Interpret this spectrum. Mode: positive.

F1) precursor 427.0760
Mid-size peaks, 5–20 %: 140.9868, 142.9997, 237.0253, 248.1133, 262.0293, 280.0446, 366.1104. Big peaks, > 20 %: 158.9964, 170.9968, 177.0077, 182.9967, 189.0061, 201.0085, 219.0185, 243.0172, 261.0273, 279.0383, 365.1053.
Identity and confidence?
Formula candidates: C16H19N4O6S2+ (96% of fragment height). RT 0.2 min.

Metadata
Instrument: maXis
Study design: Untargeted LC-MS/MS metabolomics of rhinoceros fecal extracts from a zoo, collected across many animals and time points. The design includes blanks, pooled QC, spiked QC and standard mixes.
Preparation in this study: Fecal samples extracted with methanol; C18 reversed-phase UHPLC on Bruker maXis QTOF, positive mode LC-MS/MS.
Run type: pooled QC
Method: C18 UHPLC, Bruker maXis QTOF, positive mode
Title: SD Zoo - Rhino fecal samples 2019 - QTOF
Tags: rhino, transition, fecal metabolome
Accession: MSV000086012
